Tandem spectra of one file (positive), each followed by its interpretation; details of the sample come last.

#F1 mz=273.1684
141.0910	100	C8H13O2+
161.0962	78	C11H13O+
115.0754	70	C6H11O2+
159.1017	69	C8H15O3+
99.0442	51	C5H7O2+
119.0856	47	C9H11+
131.0855	41	C10H11+
97.0648	38	C6H9O+
145.1013	37	C11H13+
105.0699	35	C8H9+
255.1381	29
133.1012	29	C10H13+
213.1275	27
147.0804	25	C10H11O+
227.1434	25
159.1167	24	C12H15+
79.0544	24	C6H7+
157.1014	24	C12H13+
255.1744	21
171.1170	19	C13H15+
95.0856	19	C7H11+
117.0698	19	C9H9+
81.0700	18	C6H9+
91.0544	18	C7H7+
227.1789	18
245.1899	17
93.0699	17	C7H9+
107.0858	16	C8H11+
187.1122	16	C13H15O+ (loss of CH10O4)
149.0962	15	C10H13O+
143.0858	15	C11H11+
175.1119	15	C12H15O+ (loss of C2H10O4)
215.1426	13
147.1166	13	C11H15+
173.0966	13	C12H13O+
100.1122	13
Annotation: Ion formula probably C14H25O5+. This scan alone may not settle the call. It comes off at 4.3 min.

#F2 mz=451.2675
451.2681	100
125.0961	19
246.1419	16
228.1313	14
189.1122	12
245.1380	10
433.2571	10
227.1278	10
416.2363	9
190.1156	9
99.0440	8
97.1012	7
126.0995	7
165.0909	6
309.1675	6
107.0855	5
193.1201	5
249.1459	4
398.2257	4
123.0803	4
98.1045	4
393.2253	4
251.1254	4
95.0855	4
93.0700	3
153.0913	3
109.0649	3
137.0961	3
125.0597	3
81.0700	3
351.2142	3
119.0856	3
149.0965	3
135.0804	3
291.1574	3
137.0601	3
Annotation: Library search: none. Formula: undetermined. Losses from the precursor: H2O to 433.2571. Small ions: 153.0913 C9H13O2+, 149.0965 C10H13O+, 137.0961 C9H13O+, 137.0601 C8H9O2+, 135.0804 C9H11O+, 125.0961 C8H13O+, 125.0597 C7H9O2+, 123.0803 C8H11O+, 119.0856 C9H11+, 109.0649 C7H9O+, 107.0855 C8H11+, 99.0440 C5H7O2+, 97.1012 C7H13+, 95.0855 C7H11+, 93.0700 C7H9+, 81.0700 C6H9+. It comes off at 4.3 min.

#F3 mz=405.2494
115.0754	100	C6H11O2+
159.1017	76	C8H15O3+
97.0649	19	C6H9O+
273.1696	18	C14H25O5+
141.0910	18	C8H13O2+
99.0440	10	C5H7O2+
109.0647	8	C7H9O+
135.0805	8	C9H11O+
137.0598	7	C8H9O2+
107.0855	6	C8H11+
149.0963	6	C10H13O+
123.0803	6	C8H11O+
93.0698	6	C7H9+
95.0493	6	C6H7O+
79.0545	5	C6H7+
119.0854	5	C9H11+
81.0701	5	C6H9+
133.1013	5	C10H13+
105.0700	5	C8H9+
125.0963	5	C8H13O+
121.0649	4	C8H9O+
95.0855	4	C7H11+
167.0708	4	C9H11O3+
147.0444	4	C9H7O2+
109.1013	4
83.0493	4
161.0963	4
121.1012	4
137.0962	4
145.1016	4
163.1116	4
127.1118	4
151.1119	4
127.0757	3
153.0911	3
99.0806	3
Annotation: Ion formula probably C20H37O8+. It comes off at 4.3 min.

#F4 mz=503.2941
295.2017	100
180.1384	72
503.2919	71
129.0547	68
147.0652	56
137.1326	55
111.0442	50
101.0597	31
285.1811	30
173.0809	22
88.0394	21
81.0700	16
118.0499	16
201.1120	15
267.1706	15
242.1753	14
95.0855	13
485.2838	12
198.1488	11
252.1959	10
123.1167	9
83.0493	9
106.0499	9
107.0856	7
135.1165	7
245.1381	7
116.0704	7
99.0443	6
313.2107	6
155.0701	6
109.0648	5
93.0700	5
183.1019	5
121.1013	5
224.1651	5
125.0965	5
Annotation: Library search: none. Ranked ion formulas (unconfirmed): C28H43N2O4S+, score 0.62; C24H43N2O9+, score 0.18. If right, neutral C28H42N2O4S, [M+H]+. If C28H43N2O4S+: peaks explained: 485.2838 C28H41N2O3S+, 295.2017 C16H27N2O3+, 285.1811 C14H25N2O4+, 267.1706 C14H23N2O3+, 252.1959 C15H26NO2+, 242.1753 C13H24NO3+, 224.1651 C13H22NO2+, 201.1120 C10H17O4+, 198.1488 C11H20NO2+, 183.1019 C10H15O3+, 180.1384 C11H18NO+, 173.0809 C8H13O4+, 155.0701 C8H11O3+, 147.0652 C6H11O4+, 137.1326 C10H17+, 135.1165 C10H15+, 129.0547 C6H9O3+, 125.0965 C8H13O+, 123.1167 C9H15+, 121.1013 C9H13+, 118.0499 C4H8NO3+, 116.0704 C5H10NO2+, 111.0442 C6H7O2+, 109.0648 C7H9O+, 107.0856 C8H11+, 106.0499 C3H8NO3+, 101.0597 C5H9O2+, 99.0443 C5H7O2+, 95.0855 C7H11+, 93.0700 C7H9+, 88.0394 C3H6NO2+, 83.0493 C5H7O+, 81.0700 C6H9+. Losses from the precursor: H2O to 485.2838. It comes off at 4.3 min.

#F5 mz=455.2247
455.2241	100	C21H36NaO9+ precursor
211.0941	17	C9H16NaO4+
267.1204	16	C12H20NaO5+
125.0961	5	C8H13O+
189.1121	5	C9H17O4+
245.1388	4	C12H21O5+
97.1012	4	C7H13+
107.0856	2	C8H11+
83.0857	2	C6H11+
111.0807	1	C7H11O+
133.1014	1	C10H13+
135.0806	1	C9H11O+
109.0648	1	C7H9O+
171.1020	1	C9H15O3+
81.0702	1	C6H9+
95.0856	1	C7H11+
109.1010	1	C8H13+
93.0696	1	C7H9+
121.1009	1	C9H13+
149.0960	1	C10H13O+
95.0490	1	C6H7O+
91.0539	1	C7H7+
145.1012	1	C11H13+
99.0440	1	C5H7O2+
151.1120	1	C10H15O+
113.0593	1	C6H9O2+
163.1116	1	C11H15O+
79.0542	1	C6H7+
161.0959	1	C11H13O+
119.0850	1	C9H11+
83.0492	1	C5H7O+
165.0905	1	C10H13O2+
123.0802	1	C8H11O+
153.0909	1	C9H13O2+
105.0700	1	C8H9+
137.0959	1
Annotation: Ion formula probably C21H36NaO9+. It comes off at 4.3 min.

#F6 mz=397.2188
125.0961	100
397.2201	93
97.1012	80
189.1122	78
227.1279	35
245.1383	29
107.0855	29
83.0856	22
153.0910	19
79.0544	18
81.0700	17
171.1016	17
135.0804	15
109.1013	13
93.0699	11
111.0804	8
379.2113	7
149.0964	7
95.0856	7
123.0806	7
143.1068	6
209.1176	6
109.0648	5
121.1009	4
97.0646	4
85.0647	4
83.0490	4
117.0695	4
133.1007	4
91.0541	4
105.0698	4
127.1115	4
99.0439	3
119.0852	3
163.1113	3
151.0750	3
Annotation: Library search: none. Ranked ion formulas (unconfirmed): C16H33N2O9+, score 0.41; C19H34NaO7+, score 0.10. Small ions: 171.1016 C9H15O3+, 149.0964 C10H13O+, 143.1068 C8H15O2+, 135.0804 C9H11O+, 125.0961 C8H13O+, 123.0806 C8H11O+, 111.0804 C7H11O+, 109.1013 C8H13+, 109.0648 C7H9O+, 107.0855 C8H11+, 97.1012 C7H13+, 95.0856 C7H11+, 93.0699 C7H9+, 83.0856 C6H11+, 81.0700 C6H9+, 79.0544 C6H7+. It comes off at 4.3 min.

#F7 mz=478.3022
83.0493	100	C5H7O+
101.0598	56	C5H9O2+
191.1062	31	C12H15O2+
109.0649	29	C7H9O+
99.0442	27	C5H7O2+
125.0963	25	C8H13O+
443.2627	24	C23H39O8+ (loss of H2O + NH3)
253.1438	24	C14H21O4+
460.2708	21
209.1183	20
107.0857	19	C8H11+
81.0702	17	C6H9+
85.0651	17	C5H9O+
95.0856	16	C7H11+
93.0701	16	C7H9+
123.0806	15	C8H11O+
163.1120	14	C11H15O+
127.0757	12	C7H11O2+
97.0648	11	C6H9O+
109.1016	11	C8H13+
105.0702	10	C8H9+
95.0494	9	C6H7O+
141.0912	9	C8H13O2+
79.0546	9	C6H7+
99.0806	9	C6H11O+
143.1067	8	C8H15O2+
131.0857	8	C10H11+
133.1016	8	C10H13+
97.1013	8	C7H13+
89.0600	8	C4H9O2+
149.0969	8	C10H13O+
447.3496	7
147.0809	7	C10H11O+
119.0862	7	C9H11+
91.0544	7	C7H7+
145.1012	6	C11H13+
Annotation: Ion formula probably C23H44NO9+. It comes off at 4.3 min.

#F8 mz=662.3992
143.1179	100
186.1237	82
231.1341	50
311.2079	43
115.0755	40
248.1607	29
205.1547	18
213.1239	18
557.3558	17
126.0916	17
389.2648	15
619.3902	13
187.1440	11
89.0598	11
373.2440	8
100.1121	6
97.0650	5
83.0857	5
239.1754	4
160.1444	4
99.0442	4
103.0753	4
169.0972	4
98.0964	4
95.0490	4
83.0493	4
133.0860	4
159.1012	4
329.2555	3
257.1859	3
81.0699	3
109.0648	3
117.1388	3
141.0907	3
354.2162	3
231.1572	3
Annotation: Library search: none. Ranked ion formulas (unconfirmed): C33H57N3NaO9+, score 0.20. Small ions: 143.1179 C7H15N2O+, 126.0916 C7H12NO+, 115.0755 C6H11O2+, 100.1121 C6H14N+, 89.0598 C4H9O2+. It comes off at 4.3 min.

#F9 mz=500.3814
117.0911	100	C6H13O2+
175.1330	32	C9H19O3+
233.1749	12	C12H25O4+
115.0755	11	C6H11O2+
483.3526	9	C24H51O9+ (loss of NH3)
99.0805	7	C6H11O+
87.0442	4	C4H7O2+
99.0441	4
97.0648	4
101.0962	4
251.1851	3
101.0597	3
291.2177	2
109.1013	2
81.0701	2
309.2283	2
447.3484	2
149.0960	2
125.0961	2
Annotation: Likely PPG (8), CC(O)COC(C)COC(C)COC(C)COC(C)COC(C)COC(C)COC(C)CO (C24H50O9, [M+NH4]+). Likely class: Organooxygen compounds. It comes off at 4.3 min.
Possible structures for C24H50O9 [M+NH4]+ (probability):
  PPG (8), CC(O)COC(C)COC(C)COC(C)COC(C)COC(C)COC(C)COC(C)CO: 0.75
  OCCCOCCCOCCCOCCCOCCCOCCCOCCCOCCCO: 0.05
  CC(O)COC(C)COC(C)COC(C)COCC(C)OCC(C)OCC(C)OCC(C)O: 0.04
  not listed: 0.16

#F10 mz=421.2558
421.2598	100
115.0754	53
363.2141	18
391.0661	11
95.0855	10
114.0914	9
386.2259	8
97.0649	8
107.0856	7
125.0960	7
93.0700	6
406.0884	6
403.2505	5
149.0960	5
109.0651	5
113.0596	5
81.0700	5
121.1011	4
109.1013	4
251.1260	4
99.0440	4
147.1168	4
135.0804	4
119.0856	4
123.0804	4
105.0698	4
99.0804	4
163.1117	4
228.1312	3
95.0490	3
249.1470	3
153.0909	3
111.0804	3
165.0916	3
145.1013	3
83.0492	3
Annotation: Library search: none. Formula: undetermined. Small ions: 165.0916 C10H13O2+, 163.1117 C11H15O+, 149.0960 C10H13O+, 147.1168 C11H15+, 145.1013 C11H13+, 135.0804 C9H11O+, 125.0960 C8H13O+, 123.0804 C8H11O+, 121.1011 C9H13+, 119.0856 C9H11+, 115.0754 C6H11O2+, 114.0914 C6H12NO+, 113.0596 C6H9O2+, 111.0804 C7H11O+, 109.1013 C8H13+, 109.0651 C7H9O+, 107.0856 C8H11+, 105.0698 C8H9+, 99.0804 C6H11O+, 99.0440 C5H7O2+, 97.0649 C6H9O+, 95.0855 C7H11+, 95.0490 C6H7O+, 93.0700 C7H9+, 83.0492 C5H7O+, 81.0700 C6H9+. It comes off at 4.4 min.

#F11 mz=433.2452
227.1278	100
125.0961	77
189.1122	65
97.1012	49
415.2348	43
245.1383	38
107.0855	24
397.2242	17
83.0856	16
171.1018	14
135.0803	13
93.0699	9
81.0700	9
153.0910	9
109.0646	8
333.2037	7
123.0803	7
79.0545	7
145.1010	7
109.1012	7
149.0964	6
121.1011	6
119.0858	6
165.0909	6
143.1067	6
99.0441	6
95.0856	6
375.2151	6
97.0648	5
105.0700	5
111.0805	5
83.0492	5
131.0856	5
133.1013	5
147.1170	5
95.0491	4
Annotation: Probably not a sample metabolite as such: magnesium adduct ion, MgC18H39N3O5S+. It comes off at 4.4 min.

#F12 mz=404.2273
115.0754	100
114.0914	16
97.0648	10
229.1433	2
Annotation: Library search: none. Ranked ion formulas (unconfirmed): C19H34NO8+, score 0.85. If C19H34NO8+: fragments: 115.0754 C6H11O2+, 97.0648 C6H9O+. It comes off at 4.4 min.

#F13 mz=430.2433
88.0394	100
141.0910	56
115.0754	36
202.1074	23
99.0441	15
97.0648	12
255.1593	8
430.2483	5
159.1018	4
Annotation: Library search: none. Ranked ion formulas (unconfirmed): C21H36NO8+, score 0.87. If C21H36NO8+: assigned ions: 255.1593 C14H23O4+, 202.1074 C9H16NO4+, 141.0910 C8H13O2+, 115.0754 C6H11O2+, 99.0441 C5H7O2+, 97.0648 C6H9O+. It comes off at 4.4 min.

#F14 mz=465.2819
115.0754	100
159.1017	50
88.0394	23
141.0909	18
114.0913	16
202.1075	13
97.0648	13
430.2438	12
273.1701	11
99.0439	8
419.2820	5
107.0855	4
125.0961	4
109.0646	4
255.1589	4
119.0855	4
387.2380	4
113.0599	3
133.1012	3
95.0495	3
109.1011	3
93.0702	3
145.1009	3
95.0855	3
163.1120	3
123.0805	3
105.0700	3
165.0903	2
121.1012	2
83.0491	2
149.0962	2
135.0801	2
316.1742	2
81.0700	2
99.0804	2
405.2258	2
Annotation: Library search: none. Formula: undetermined. Losses from the precursor: H2O + NH3 to 430.2438. Small ions: 159.1017 C8H15O3+, 141.0909 C8H13O2+, 115.0754 C6H11O2+, 114.0913 C6H12NO+, 99.0439 C5H7O2+, 97.0648 C6H9O+, 88.0394 C3H6NO2+. It comes off at 4.4 min.

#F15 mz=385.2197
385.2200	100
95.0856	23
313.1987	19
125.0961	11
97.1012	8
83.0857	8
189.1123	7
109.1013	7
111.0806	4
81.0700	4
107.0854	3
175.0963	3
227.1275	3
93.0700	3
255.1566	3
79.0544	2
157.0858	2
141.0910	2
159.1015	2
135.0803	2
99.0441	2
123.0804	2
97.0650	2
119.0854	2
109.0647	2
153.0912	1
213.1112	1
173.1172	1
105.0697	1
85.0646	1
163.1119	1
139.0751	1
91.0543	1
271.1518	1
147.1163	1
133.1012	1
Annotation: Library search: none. Ranked ion formulas (unconfirmed): C18H34NaO7+, score 0.13. Small ions: 173.1172 C9H17O3+, 159.1015 C8H15O3+, 157.0858 C8H13O3+, 141.0910 C8H13O2+, 135.0803 C9H11O+, 125.0961 C8H13O+, 123.0804 C8H11O+, 119.0854 C9H11+, 111.0806 C7H11O+, 109.1013 C8H13+, 109.0647 C7H9O+, 107.0854 C8H11+, 105.0697 C8H9+, 99.0441 C5H7O2+, 97.1012 C7H13+, 97.0650 C6H9O+, 95.0856 C7H11+, 93.0700 C7H9+, 83.0857 C6H11+, 81.0700 C6H9+, 79.0544 C6H7+. It comes off at 4.4 min.

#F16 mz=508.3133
201.1121	100	C10H17O4+ from *C(=O)CCCCC(=O)OCCCCO
129.0546	78	C6H9O3+
111.0441	65	C6H7O2+
147.0652	44	C6H11O4+
101.0598	34	C5H9O2+
183.1016	21	C10H15O3+
329.1594	14
401.2169	11
83.0493	6	C5H7O+
255.1593	3
227.1282	3
189.1128	3
311.1480	3
125.0962	3
508.3061	2	C24H46NO10+ precursor
Annotation: Likely O=C(CCCCC(=O)OCCCCOC(=O)CCCCC(=O)OCCCCO)OCCCCO (C24H42O10, [M+NH4]+). Likely class: Carboxylic acids and derivatives. It comes off at 4.4 min.
Possible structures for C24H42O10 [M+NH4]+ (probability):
  O=C(CCCCC(=O)OCCCCOC(=O)CCCCC(=O)OCCCCO)OCCCCO: 0.78
  not listed: 0.22

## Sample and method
Source given for the study: Homo sapiens
MS platform: Q Exactive
Study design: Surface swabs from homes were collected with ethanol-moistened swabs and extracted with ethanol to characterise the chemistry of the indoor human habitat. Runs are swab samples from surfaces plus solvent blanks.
Material: surface swab
Extract: ethanol
Setting: house
Study: Homechem LCMS data
